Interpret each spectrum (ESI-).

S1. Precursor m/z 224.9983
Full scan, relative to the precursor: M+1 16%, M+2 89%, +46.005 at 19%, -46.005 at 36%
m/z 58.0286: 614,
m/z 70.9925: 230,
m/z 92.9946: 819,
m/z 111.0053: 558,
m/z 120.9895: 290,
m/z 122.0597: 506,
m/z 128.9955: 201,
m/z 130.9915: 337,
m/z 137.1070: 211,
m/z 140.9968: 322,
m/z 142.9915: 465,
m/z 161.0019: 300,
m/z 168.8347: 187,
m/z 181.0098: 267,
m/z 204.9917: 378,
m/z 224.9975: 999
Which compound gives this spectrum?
Neutral losses: HF to 204.9917. Composition C5H3F6O3-; not identified further. A better scan would help confirm this. (p = 0.92). RT = 5.1 min Energy setting: 40.

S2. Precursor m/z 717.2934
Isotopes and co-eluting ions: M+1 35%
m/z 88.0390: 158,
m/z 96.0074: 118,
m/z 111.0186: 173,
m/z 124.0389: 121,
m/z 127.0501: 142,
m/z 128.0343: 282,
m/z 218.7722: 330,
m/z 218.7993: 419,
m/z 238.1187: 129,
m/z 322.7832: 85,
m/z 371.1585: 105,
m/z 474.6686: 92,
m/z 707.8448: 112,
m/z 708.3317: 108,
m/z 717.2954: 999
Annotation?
C29H45N6O15-; most likely C29H46N6O15 as [M-H]-. No structure assigned. A better scan would help confirm this. (p = 0.87). RT = 5.2 min Energy setting: 40.

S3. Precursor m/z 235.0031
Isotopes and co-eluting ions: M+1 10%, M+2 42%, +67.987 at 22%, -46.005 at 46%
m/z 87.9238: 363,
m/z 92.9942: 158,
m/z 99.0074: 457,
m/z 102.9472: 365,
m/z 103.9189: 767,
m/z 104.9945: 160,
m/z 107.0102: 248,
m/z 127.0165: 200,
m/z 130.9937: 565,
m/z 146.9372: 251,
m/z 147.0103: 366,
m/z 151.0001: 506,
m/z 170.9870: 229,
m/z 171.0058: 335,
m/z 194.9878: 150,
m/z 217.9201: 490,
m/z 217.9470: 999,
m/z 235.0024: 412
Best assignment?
Neutral losses: CH2O2 + H2O to 170.9870. Tentative composition C6H4F5O4-. A better scan would help confirm this. Much of the strong signal is not assigned to this ion. RT = 5.2 min Energy setting: 40.

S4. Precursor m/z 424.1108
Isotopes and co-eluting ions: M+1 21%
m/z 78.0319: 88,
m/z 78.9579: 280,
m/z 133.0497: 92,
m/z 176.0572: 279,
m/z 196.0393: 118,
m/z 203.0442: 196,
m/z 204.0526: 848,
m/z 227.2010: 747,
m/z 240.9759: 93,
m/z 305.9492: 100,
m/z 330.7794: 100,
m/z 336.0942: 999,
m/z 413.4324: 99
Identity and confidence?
Tentative composition C14H17F3N5O7-. This ion alone may not settle the call. (p = 0.64). RT = 5.2 min Energy setting: 40.

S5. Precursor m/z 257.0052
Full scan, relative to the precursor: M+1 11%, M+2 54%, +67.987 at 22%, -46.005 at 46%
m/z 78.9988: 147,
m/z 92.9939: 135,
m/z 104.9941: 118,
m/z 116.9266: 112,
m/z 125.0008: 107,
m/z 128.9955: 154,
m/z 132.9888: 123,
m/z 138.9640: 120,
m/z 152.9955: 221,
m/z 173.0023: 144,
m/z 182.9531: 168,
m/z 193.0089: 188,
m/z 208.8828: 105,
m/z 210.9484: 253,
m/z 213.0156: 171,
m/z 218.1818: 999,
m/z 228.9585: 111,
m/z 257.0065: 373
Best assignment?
Tentative composition C6H4F7O3-. A better scan would help confirm this. Much of the strong signal is not assigned to this ion. RT = 5.2 min Energy setting: 40.

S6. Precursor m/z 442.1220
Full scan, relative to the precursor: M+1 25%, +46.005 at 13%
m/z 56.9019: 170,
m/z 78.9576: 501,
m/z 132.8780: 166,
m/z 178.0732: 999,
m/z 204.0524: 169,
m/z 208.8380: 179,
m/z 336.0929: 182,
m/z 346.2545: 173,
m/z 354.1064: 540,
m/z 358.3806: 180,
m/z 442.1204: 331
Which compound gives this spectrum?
Tentatively S-N6-succinyladenosine, O=C(O)CC(Nc1ncnc2c1ncn2C1OC(CO)C(O)C1O)C(=O)O (C14H17N5O8, [M+CH3COO]-). This ion alone may not settle the call. (p = 0.60). RT = 5.2 min Energy setting: 40.

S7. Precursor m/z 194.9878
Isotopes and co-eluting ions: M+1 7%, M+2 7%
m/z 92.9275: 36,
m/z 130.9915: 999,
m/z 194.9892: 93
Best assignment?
Tentative composition C4HF6O2-. (p = 0.64). RT = 5.2 min Energy setting: 40.
Chance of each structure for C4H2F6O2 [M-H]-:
- 3,3,3-trifluoro-2-(trifluoromethyl)propanoic acid, O=C(O)C(C(F)(F)F)C(F)(F)F: 0.28
- none of these: 0.72

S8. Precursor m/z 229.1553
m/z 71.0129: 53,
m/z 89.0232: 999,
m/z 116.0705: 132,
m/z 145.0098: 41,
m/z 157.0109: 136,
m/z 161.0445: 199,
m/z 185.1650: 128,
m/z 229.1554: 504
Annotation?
Tentative composition C11H21N2O3-. (p = 0.76) The spectrum may be mixed. RT = 5.2 min Energy setting: 40.

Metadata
Species: Edwardsiella tarda
Mass spectrometer: Agilent 6470A
Material: Bacterial cells
Treatment: control (no arginine)
Strain: ATCC 15947
Medium: M9 minimal medium
Time: 5 h
Run details: sample source: Wild-type
Title: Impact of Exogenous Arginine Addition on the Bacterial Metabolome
